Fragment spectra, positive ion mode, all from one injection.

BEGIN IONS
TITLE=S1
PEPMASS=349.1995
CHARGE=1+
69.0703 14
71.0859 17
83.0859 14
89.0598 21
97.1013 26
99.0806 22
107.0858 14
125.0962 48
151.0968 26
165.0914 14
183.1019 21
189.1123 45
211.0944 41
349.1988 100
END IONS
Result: Fragments with one fitting formula: 107.0858 C8H11+, 99.0806 C6H11O+, 97.1013 C7H13+, 89.0598 C4H9O2+, 83.0859 C6H11+, 71.0859 C5H11+, 69.0703 C5H9+. Commonly read as 89.0598 (polyethylene glycol unit), though other structures fit. Candidate ion formulas, none certain: C18H30NaO5+, score 0.08. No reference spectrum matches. tR 283 s.

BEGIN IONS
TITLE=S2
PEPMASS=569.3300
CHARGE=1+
55.0547 8 C4H7+
81.0699 9 C6H9+
83.0856 7 C6H11+
89.0599 14 C4H9O2+
97.1013 20 C7H13+
107.0861 12 C8H11+
125.0962 28 C8H13O+
133.0859 8 C6H13O3+
183.0996 13 C8H16NaO3+
211.0944 13 C9H16NaO4+
227.1274 12 C12H19O4+
381.2247 21 C19H34NaO6+
409.2202 24 C20H34NaO7+
569.3293 100 C28H50NaO10+ (precursor)
END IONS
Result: Ion formula probably C28H50NaO10+. tR 281 s.

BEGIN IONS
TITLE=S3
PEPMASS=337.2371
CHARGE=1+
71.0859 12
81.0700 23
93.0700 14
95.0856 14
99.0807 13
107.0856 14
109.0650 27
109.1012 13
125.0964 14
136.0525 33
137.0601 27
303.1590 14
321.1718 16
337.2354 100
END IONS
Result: Fragments with one fitting formula: 125.0964 C8H13O+, 109.1012 C8H13+, 109.0650 C7H9O+, 107.0856 C8H11+, 99.0807 C6H11O+, 95.0856 C7H11+, 93.0700 C7H9+, 81.0700 C6H9+, 71.0859 C5H11+. No confident formula. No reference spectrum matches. tR 280 s.

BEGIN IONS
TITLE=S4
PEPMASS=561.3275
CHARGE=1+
55.0548 26 C4H7+
83.0858 71 C6H11+
97.1013 68 C7H13+
111.0805 37 C7H11O+
125.0962 100 C8H13O+
175.0967 52 C8H15O4+
189.1123 81 C9H17O4+
213.1124 45 C11H17O4+
227.1281 79 C12H19O4+
245.1382 28 C12H21O5+
355.2123 34 C19H31O6+
369.2279 21 C20H33O6+
373.2225 34 C19H33O7+
387.2384 23 C20H35O7+
END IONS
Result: Ion formula probably C28H49O11+. tR 277 s.

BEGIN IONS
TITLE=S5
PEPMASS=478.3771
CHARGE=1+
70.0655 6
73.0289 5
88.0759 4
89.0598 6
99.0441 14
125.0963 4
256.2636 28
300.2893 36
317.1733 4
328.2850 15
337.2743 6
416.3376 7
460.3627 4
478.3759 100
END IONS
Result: Fragments with one fitting formula: 125.0963 C8H13O+, 89.0598 C4H9O2+, 88.0759 C4H10NO+, 73.0289 C3H5O2+, 70.0655 C4H8N+. Commonly read as 89.0598 (polyethylene glycol unit), 70.0655 (proline immonium), though other structures fit. No confident formula. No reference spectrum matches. tR 278 s.

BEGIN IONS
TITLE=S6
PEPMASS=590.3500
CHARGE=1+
81.0701 25 C6H9+
95.0856 32 C7H11+
97.1013 56 C7H13+
123.0806 82 C8H11O+
125.0963 87 C8H13O+
141.0912 27 C8H13O2+
189.1124 78 C9H17O4+
227.1281 100 C12H19O4+
243.1230 24 C12H19O5+
245.1388 23 C12H21O5+
369.2285 41 C20H33O6+
385.2222 26 C20H33O7+
413.2171 38 C21H33O8+
555.3171 28 C29H47O10+ (H2O + NH3 lost)
END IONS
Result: Ion formula probably C29H52NO11+. tR 280 s.

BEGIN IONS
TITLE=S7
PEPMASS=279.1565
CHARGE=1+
57.0704 15 C4H9+
67.0547 21 C5H7+
69.0704 12 C5H9+
71.0859 17 C5H11+
81.0702 31 C6H9+
93.0701 15 C7H9+
95.0856 30 C7H11+
107.0858 14 C8H11+
109.1014 17 C8H13+
119.0857 10 C9H11+
121.1012 16 C9H13+
135.1171 11 C10H15+
149.0236 19
279.1569 100 C14H24NaO4+ (precursor)
END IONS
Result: Ion formula probably C14H24NaO4+. tR 282 s.

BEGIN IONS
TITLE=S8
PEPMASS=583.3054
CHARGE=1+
83.0859 9 C6H11+
89.0598 23 C4H9O2+
97.1013 12 C7H13+
123.0419 15 C5H8NaO2+
125.0962 15 C8H13O+
133.0862 12 C6H13O3+
171.1383 18 C10H19O2+
189.1118 9 C9H17O4+
197.0782 10 C8H14NaO4+
211.0947 12 C9H16NaO4+
227.1274 12 C12H19O4+
395.2046 18 C19H32NaO7+
409.2213 11
583.3078 100 C28H48NaO11+ (precursor)
END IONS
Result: Ion formula probably C28H48NaO11+. tR 277 s.

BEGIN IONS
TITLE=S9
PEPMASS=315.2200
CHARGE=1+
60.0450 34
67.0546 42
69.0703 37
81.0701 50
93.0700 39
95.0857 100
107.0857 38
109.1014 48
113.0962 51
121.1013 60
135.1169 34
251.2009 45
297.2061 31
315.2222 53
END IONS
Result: Fragments with one fitting formula: 135.1169 C10H15+, 121.1013 C9H13+, 109.1014 C8H13+, 107.0857 C8H11+, 95.0857 C7H11+, 93.0700 C7H9+, 81.0701 C6H9+, 69.0703 C5H9+, 67.0546 C5H7+, 60.0450 C2H6NO+. No confident formula. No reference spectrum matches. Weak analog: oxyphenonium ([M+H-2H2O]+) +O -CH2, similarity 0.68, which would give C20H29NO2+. tR 277 s.

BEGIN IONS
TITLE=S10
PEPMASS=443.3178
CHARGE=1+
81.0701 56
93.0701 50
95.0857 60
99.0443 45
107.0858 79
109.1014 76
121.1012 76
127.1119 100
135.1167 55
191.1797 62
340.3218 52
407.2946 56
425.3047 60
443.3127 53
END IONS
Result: Candidate ion formulas, none certain: C28H43O4+, score 0.66. Assuming C28H43O4+: fragment formulas: 425.3047 C28H41O3+, 407.2946 C28H39O2+, 191.1797 C14H23+, 135.1167 C10H15+, 127.1119 C8H15O+, 121.1012 C9H13+, 109.1014 C8H13+, 107.0858 C8H11+, 99.0443 C5H7O2+, 95.0857 C7H11+, 93.0701 C7H9+, 81.0701 C6H9+. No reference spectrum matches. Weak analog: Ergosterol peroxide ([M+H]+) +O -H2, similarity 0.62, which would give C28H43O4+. tR 282 s.

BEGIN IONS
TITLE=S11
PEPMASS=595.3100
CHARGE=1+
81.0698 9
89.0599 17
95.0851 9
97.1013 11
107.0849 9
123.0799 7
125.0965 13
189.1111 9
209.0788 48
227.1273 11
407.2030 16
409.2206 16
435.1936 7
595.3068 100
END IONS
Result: Fragments with one fitting formula: 125.0965 C8H13O+, 107.0849 C8H11+, 97.1013 C7H13+, 95.0851 C7H11+, 89.0599 C4H9O2+, 81.0698 C6H9+. Commonly read as 89.0599 (polyethylene glycol unit), though other structures fit. No confident formula. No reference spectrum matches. tR 280 s.

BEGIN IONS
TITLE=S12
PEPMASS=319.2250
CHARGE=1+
69.0704 7 C5H9+
81.0702 7 C6H9+
93.0701 6 C7H9+
95.0856 9 C7H11+
109.1013 8 C8H13+
113.0599 6 C6H9O2+
212.2374 34
213.2407 10
255.2108 5 C19H27+ (CH2O2 + H2O lost)
256.2651 8
273.2202 10 C19H29O+ (CH2O2 lost)
301.1768 9
301.2159 6 C20H29O2+ (H2O lost)
319.2251 100 C20H31O3+ (precursor)
END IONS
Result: Ion formula probably C20H31O3+. A better scan would help confirm this. tR 278 s.

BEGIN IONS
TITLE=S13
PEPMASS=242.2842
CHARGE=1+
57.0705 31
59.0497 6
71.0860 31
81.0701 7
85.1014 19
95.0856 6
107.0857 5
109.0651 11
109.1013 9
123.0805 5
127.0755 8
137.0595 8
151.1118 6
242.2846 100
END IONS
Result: Composition C16H36N+; not identified further. tR 278 s.

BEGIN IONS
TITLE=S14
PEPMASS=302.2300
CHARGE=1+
81.0702 46 C6H9+
95.0857 57 C7H11+
97.0648 32 C6H9O+
97.1013 26 C7H13+
99.0805 31 C6H11O+
107.0857 29 C8H11+
109.1013 54 C8H13+
123.1171 40 C9H15+
133.1013 37 C10H13+
141.0912 37 C8H13O2+
158.1179 89 C8H16NO2+
228.1233 73
249.1862 30
267.1960 100
END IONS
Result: Composition C14H33NNaO4+; not identified further. Another ion of the same compound would help confirm this. tR 282 s.

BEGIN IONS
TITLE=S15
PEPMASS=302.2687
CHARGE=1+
57.0704 5 C4H9+
58.0656 4 C3H8N+
212.2375 90 C14H30N+ (C3H6O3 lost)
213.2409 5
267.1957 7
302.2693 100 C17H36NO3+ (precursor)
END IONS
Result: Ion C17H36NO3+, likely [M+H]+ of C17H35NO3; structure open. tR 277 s.

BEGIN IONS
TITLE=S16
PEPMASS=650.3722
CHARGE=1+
97.1013 34 C7H13+
107.0856 10 C8H11+
109.1014 19 C8H13+
125.0963 52 C8H13O+
171.1014 10 C9H15O3+
173.1174 17 C9H17O3+
189.1124 57 C9H17O4+
227.1282 100 C12H19O4+
245.1381 13 C12H21O5+
397.2226 14 C21H33O7+
399.2381 16 C21H35O7+
415.2334 21 C21H35O8+
427.2332 19 C22H35O8+
445.2440 23 C22H37O9+
END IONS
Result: Ion formula probably C31H56NO13+. tR 279 s.

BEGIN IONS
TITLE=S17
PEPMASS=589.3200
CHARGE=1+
83.0857 33 C6H11+
97.1013 40 C7H13+
111.0805 19 C7H11O+
125.0962 61 C8H13O+
153.0912 18 C9H13O2+
175.0967 26 C8H15O4+
189.1122 54 C9H17O4+
213.1123 46 C11H17O4+
227.1281 100 C12H19O4+
245.1383 14 C12H21O5+
383.2068 32 C20H31O7+
397.2227 17 C21H33O7+
401.2174 38 C20H33O8+
415.2332 18 C21H35O8+
END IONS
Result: Ion formula probably C29H49O12+. tR 284 s.

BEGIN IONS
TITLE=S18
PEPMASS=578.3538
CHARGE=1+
83.0858 68 C6H11+
97.1013 63 C7H13+
111.0806 40 C7H11O+
125.0962 99 C8H13O+
175.0967 67 C8H15O4+
189.1123 97 C9H17O4+
213.1124 64 C11H17O4+
227.1282 100 C12H19O4+
245.1382 41 C12H21O5+
355.2122 51 C19H31O6+
369.2276 28 C20H33O6+
373.2224 53 C19H33O7+
387.2382 38 C20H35O7+
401.2172 34 C20H33O8+
END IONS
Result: Ion formula probably C28H52NO11+. tR 276 s.

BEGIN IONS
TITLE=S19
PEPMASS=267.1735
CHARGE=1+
67.0547 7 C5H7+
69.0702 7 C5H9+
71.0859 10 C5H11+
81.0702 9 C6H9+
85.0650 100 C5H9O+
93.0701 8 C7H9+
95.0856 11 C7H11+
99.0805 9 C6H11O+
109.1015 7 C8H13+
151.1120 16 C10H15O+
209.1159 7
225.1857 7
249.1854 16
267.1742 46 C19H23O+ (precursor)
END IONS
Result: Ion formula probably C19H23O+. tR 282 s.

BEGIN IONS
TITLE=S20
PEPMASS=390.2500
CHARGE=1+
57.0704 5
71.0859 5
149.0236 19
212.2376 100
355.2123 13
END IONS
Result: Losses from the precursor: H2O + NH3 to 355.2123. Candidate ion formulas, none certain: C19H36NO7+, score 0.65. Top candidate: [M+NH4]+ of C19H32O7. Assuming C19H36NO7+: main product ions: 355.2123 C19H31O6+, 212.2376 C14H30N+, 149.0236 C8H5O3+, 71.0859 C5H11+, 57.0704 C4H9+. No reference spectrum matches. tR 279 s.

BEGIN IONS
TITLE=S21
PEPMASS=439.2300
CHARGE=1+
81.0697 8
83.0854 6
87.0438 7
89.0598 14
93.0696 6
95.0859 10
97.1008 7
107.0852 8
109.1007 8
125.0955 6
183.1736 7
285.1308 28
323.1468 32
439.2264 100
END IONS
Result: Fragments with one fitting formula: 109.1007 C8H13+, 107.0852 C8H11+, 97.1008 C7H13+, 95.0859 C7H11+, 93.0696 C7H9+, 89.0598 C4H9O2+, 87.0438 C4H7O2+, 83.0854 C6H11+, 81.0697 C6H9+. Commonly read as 89.0598 (polyethylene glycol unit), though other structures fit. Candidate ion formulas, none certain: C21H36NaO8+, score 0.13. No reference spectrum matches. tR 276 s.

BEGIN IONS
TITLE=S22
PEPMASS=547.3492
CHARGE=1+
55.0548 24 C4H7+
79.0545 15 C6H7+
83.0858 19 C6H11+
97.1014 71 C7H13+
107.0856 22 C8H11+
125.0963 100 C8H13O+
143.1070 22 C8H15O2+
189.1123 66 C9H17O4+
217.1438 19 C11H21O4+
227.1280 24 C12H19O4+
245.1384 20 C12H21O5+
359.2434 21 C19H35O6+
369.2279 27 C20H33O6+
387.2383 53 C20H35O7+
END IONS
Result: Ion C28H51O10+, likely [M+H]+ of C28H50O10; structure open. tR 281 s.

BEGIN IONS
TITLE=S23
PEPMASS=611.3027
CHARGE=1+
83.0859 8 C6H11+
89.0599 19 C4H9O2+
97.1013 13 C7H13+
107.0857 6 C8H11+
125.0961 21 C8H13O+
133.0861 12 C6H13O3+
189.1121 10 C9H17O4+
197.0786 19 C8H14NaO4+
211.0943 36 C9H16NaO4+
213.1125 10 C11H17O4+
227.1282 20 C12H19O4+
423.1982 28 C20H32NaO8+
437.2148 15 C21H34NaO8+
611.3024 100 C29H48NaO12+ (precursor)
END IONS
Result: Ion formula probably C29H48NaO12+. tR 284 s.

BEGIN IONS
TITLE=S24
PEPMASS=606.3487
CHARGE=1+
83.0857 28 C6H11+
97.1013 32 C7H13+
111.0805 15 C7H11O+
125.0961 50 C8H13O+
153.0911 13 C9H13O2+
175.0966 22 C8H15O4+
189.1122 48 C9H17O4+
213.1123 45 C11H17O4+
227.1280 100 C12H19O4+
245.1384 12 C12H21O5+
383.2067 31 C20H31O7+
397.2224 16 C21H33O7+
401.2172 42 C20H33O8+
415.2329 19 C21H35O8+
END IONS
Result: Ion formula probably C29H52NO12+. tR 283 s.

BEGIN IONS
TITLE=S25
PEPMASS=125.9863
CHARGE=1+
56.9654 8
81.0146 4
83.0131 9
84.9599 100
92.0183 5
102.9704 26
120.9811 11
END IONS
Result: Likely calcium adduct ion: CaC3H4NO2+. tR 279 s.

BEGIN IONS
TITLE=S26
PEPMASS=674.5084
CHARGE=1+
57.0340 7 C3H5O+
59.0497 100 C3H7O+
81.0702 4 C6H9+
87.0443 7 C4H7O2+
89.0599 38 C4H9O2+ (piece *COC(C)CO)
95.0857 5 C7H11+
115.0756 5 C6H11O2+
117.0911 36 C6H13O2+
125.0964 5 C8H13O+
133.0861 23 C6H13O3+
175.1333 14 C9H19O3+
177.1125 8 C8H17O4+
199.1698 7 C12H23O2+
227.1280 9 C12H19O4+
END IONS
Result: [M+NH4]+ of C33H68O12, probably PPG (11), CC(O)COC(C)COC(C)COC(C)COC(C)COC(C)COC(C)COC(C)COC(C)COC(C)COC(C)CO. Class: Organooxygen compounds. tR 284 s.
Structure candidates for C33H68O12 [M+NH4]+, most likely first: 0.86 PPG (11), CC(O)COC(C)COC(C)COC(C)COC(C)COC(C)COC(C)COC(C)COC(C)COC(C)COC(C)CO; 0.14 none of these

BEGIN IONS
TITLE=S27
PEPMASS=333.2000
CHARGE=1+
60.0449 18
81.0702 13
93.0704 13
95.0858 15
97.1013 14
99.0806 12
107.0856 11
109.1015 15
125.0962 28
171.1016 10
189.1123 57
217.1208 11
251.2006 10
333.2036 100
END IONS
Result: Fragments with one fitting formula: 109.1015 C8H13+, 107.0856 C8H11+, 99.0806 C6H11O+, 97.1013 C7H13+, 95.0858 C7H11+, 93.0704 C7H9+, 81.0702 C6H9+, 60.0449 C2H6NO+. No confident formula. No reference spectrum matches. tR 280 s.

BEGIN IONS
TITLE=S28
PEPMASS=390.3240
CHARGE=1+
57.0704 6 C4H9+
70.0654 5 C4H8N+
71.0859 8 C5H11+
88.0758 11 C4H10NO+
102.0915 7 C5H12NO+
149.0235 27
155.1068 6 C9H15O2+
256.2636 50 C16H34NO+
263.2006 8
281.2108 15
300.2895 9 C18H38NO2+ (C3H6O3 lost)
328.2846 16 C19H38NO3+ (C2H6O2 lost)
355.2496 7
390.3218 100 C21H44NO5+ (precursor)
END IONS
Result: Ion formula probably C21H44NO5+. tR 275 s.

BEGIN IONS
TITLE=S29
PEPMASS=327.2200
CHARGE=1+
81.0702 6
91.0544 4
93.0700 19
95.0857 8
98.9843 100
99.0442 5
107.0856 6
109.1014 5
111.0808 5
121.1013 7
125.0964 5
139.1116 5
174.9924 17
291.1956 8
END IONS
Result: Fragments with one fitting formula: 125.0964 C8H13O+, 121.1013 C9H13+, 111.0808 C7H11O+, 107.0856 C8H11+, 95.0857 C7H11+, 93.0700 C7H9+, 81.0702 C6H9+. No confident formula. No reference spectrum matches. tR 278 s.

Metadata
Species: Homo sapiens
Mass spectrometer: Q Exactive
Study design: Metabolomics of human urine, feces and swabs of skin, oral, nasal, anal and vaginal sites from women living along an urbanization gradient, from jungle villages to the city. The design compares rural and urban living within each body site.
Method: C18 positive ESI, Q Exactive
Material: arm skin
Clinical group: healthy
Extract: ethanol-water (9:1)
Data set: Amerindians UrbanizationGradient
Repository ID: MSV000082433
